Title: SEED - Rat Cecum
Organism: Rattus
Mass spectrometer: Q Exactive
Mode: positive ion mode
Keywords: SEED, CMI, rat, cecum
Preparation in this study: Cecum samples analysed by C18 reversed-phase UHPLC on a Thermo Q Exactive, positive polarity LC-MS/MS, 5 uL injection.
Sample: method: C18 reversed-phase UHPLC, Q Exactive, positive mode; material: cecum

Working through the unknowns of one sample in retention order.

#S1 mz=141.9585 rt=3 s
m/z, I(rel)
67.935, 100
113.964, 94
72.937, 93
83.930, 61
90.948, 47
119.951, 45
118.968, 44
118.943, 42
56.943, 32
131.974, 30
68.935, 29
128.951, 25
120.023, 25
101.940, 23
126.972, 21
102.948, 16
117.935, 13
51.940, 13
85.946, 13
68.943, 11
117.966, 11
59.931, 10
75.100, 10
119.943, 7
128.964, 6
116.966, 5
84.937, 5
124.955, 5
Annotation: Likely inorganic or metal-containing ion. Confidence 0.80.

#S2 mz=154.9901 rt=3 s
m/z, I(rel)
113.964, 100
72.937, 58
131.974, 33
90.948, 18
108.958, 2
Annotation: Likely inorganic or metal-containing ion. Confidence 0.80.

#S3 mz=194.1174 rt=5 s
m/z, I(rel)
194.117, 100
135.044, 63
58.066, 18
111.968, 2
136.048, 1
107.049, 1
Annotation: [M]+ of C11H16NO2; best candidate, uncertain: (4-carboxyphenyl)methyl-trimethylazanium, C[N+](C)(C)Cc1ccc(C(=O)O)cc1. Confidence 0.58.
Ranked candidates for C11H16NO2 [M]+: (4-carboxyphenyl)methyl-trimethylazanium, C[N+](C)(C)Cc1ccc(C(=O)O)cc1: 58%; (3-carboxyphenyl)methyl-trimethylazanium, C[N+](C)(C)Cc1cccc(C(=O)O)c1: 6%; other: 36%
Fragment ions: 194.117 = C11H16NO2+ (precursor); 135.044 = C8H7O2+; 58.066 = C3H8N+

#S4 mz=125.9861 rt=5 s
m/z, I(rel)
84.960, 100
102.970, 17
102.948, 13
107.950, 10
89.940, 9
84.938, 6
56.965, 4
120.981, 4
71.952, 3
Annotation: Likely inorganic or metal-containing ion. Confidence 0.80.

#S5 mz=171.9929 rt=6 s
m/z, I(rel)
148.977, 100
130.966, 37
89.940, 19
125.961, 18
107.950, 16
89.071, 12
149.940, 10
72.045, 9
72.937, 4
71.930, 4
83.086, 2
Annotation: Likely inorganic or metal-containing ion. Confidence 0.80.

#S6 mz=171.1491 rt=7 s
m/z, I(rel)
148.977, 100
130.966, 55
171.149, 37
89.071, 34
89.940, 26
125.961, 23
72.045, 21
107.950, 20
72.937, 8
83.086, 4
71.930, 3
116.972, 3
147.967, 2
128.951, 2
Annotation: Ion formula probably C9H19N2O+. Much of the strong signal is not assigned to this ion.

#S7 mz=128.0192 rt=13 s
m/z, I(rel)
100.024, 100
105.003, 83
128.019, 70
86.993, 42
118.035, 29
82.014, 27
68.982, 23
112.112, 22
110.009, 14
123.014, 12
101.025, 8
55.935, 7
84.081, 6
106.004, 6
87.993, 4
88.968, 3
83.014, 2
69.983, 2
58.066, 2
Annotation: Probably not a sample metabolite as such: magnesium adduct ion, MgC3H6NO3+. Confidence 0.73.

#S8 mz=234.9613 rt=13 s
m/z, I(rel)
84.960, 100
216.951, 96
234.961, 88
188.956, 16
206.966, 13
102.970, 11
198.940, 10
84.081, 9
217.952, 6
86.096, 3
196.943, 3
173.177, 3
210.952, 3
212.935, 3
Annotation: Likely inorganic or metal-containing ion. Confidence 0.80.

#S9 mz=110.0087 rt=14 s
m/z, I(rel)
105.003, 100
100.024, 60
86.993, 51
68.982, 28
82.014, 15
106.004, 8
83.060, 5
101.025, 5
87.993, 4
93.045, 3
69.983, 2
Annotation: Probably not a sample metabolite as such: magnesium adduct ion, MgC3H4NO2+. Confidence 0.96.

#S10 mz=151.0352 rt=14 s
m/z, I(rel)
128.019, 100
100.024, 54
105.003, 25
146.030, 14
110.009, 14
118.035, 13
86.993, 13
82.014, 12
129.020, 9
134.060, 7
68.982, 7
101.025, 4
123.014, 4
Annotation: Probably not a sample metabolite as such: magnesium adduct ion, MgC5H7N2O2+. Confidence 0.79.

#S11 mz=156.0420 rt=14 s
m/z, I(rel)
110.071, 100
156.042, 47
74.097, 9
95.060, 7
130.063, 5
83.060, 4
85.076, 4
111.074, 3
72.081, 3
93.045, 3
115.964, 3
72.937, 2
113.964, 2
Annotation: Likely inorganic or metal-containing ion. This scan alone may not settle the call. Confidence 0.78.

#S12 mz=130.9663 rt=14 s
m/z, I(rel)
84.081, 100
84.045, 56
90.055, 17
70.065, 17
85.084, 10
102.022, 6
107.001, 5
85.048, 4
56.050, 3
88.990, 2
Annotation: Probably not a sample metabolite as such: iron adduct ion, FeC2H5NO2+. This scan alone may not settle the call. Confidence 0.95.

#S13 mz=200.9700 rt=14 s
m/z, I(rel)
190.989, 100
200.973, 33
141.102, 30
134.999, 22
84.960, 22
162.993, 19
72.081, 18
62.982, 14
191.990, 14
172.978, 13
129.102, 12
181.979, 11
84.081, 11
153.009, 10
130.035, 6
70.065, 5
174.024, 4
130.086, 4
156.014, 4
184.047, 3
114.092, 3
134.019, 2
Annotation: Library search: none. Formula: undetermined.

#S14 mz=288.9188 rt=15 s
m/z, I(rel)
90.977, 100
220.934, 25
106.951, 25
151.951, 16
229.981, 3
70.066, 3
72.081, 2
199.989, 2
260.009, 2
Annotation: Likely inorganic or metal-containing ion. Confidence 0.80.

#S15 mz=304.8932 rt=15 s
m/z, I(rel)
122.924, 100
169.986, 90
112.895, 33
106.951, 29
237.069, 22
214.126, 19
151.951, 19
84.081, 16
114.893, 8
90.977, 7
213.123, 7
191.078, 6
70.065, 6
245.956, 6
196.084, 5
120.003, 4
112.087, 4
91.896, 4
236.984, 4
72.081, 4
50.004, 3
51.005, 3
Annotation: Likely inorganic or metal-containing ion. Confidence 0.80.

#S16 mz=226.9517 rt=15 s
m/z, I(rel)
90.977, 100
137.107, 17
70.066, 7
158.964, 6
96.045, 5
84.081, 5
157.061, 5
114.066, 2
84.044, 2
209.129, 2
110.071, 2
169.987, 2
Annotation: Probably not a sample metabolite as such: salt cluster ion, C3HO4F3Na3+. Confidence 0.97.

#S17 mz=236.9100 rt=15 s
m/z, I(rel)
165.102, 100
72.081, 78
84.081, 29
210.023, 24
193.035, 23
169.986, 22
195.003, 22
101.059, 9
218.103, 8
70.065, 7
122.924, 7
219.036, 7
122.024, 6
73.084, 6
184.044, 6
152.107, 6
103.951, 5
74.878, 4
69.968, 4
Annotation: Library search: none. Formula: undetermined.

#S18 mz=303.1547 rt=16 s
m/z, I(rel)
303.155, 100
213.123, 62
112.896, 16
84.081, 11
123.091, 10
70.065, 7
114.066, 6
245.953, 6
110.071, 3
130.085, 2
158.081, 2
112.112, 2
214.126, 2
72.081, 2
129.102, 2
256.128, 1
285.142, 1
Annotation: Ion formula probably C13H23N2O6+. Another ion of the same compound would help confirm this. Confidence 0.62.
Fragment ions: 303.155 = C13H23N2O6+ (precursor); 213.123 = C10H17N2O3+; 123.091 = C7H11N2+; 84.081 = C5H10N+; 70.065 = C4H8N+

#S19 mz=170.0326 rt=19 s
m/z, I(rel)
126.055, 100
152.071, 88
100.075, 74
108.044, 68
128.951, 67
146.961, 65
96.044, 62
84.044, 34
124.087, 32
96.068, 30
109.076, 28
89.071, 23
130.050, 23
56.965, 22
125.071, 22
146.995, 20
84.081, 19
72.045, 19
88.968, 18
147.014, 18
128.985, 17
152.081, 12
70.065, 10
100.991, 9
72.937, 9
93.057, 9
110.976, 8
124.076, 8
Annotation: Likely inorganic or metal-containing ion. This scan alone may not settle the call. Confidence 0.78.
